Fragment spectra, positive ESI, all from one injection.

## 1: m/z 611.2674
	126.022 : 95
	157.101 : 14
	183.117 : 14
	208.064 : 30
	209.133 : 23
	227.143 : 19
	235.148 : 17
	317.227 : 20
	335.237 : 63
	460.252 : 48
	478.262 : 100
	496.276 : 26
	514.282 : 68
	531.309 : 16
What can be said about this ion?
C26H47N2O10S2+; most likely C26H43NO10S2 as [M+NH4]+. No structure assigned. Estimated probability 0.85. RT 6.3 min.
Assigned peaks: 531.309 C26H47N2O7S+ (loss of SO3) | 514.282 C26H44NO7S+ (loss of H3NO3S) | 496.276 C23H46NO6S2+ | 227.143 C16H19O+ | 208.064 C7H14NO4S+ | 183.117 C14H15+ | 157.101 C12H13+ | 126.022 C2H8NO3S+
Candidates for C26H43NO10S2 [M+NH4]+, with the chance of each: CC(CCC(=O)NCCS(=O)(=O)O)C1CCC2C3C(=O)CC4CC(OS(=O)(=O)O)CCC4(C)C3CC(O)C12C (in silico) (6%) | CC(CCC(=O)NCCS(=O)(=O)O)C1CCC2C3C(OS(=O)(=O)O)CC4CC(=O)CCC4(C)C3CC(O)C12C (in silico) (4%) | other (90%)

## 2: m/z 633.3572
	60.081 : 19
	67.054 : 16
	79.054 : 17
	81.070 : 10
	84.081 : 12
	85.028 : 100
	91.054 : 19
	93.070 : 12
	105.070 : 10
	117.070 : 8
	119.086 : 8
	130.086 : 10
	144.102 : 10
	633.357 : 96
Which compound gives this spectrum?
By mass alone: 144.102 C7H14NO2+, 130.086 C6H12NO2+, 119.086 C9H11+, 117.070 C9H9+, 105.070 C8H9+, 93.070 C7H9+, 91.054 C7H7+, 85.028 C4H5O2+, 84.081 C5H10N+, 81.070 C6H9+, 79.054 C6H7+, 67.054 C5H7+, 60.081 C3H10N+. Often a marker: 91.054 (benzyl or tropylium), 85.028 (the acylcarnitine marker); isomers are possible. Candidate ion formulas, none certain: C34H53N2O7S+, score 0.23. RT 6.3 min.

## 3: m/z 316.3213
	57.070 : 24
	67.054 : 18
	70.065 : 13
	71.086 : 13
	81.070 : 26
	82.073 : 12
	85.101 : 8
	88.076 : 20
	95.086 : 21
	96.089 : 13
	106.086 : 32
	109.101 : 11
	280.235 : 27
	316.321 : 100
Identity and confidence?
Ion formula probably C19H42NO2+. Estimated probability 0.76. RT 6.3 min.
Assigned peaks: 316.321 precursor | 109.101 C8H13+ | 95.086 C7H11+ | 85.101 C6H13+ | 81.070 C6H9+ | 71.086 C5H11+ | 67.054 C5H7+ | 57.070 C4H9+

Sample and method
Species: Mus musculus
Mass spectrometer: Q Exactive
This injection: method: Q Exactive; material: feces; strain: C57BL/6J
Dataset: Hyperglycemic Gut Antibiotic Resilience
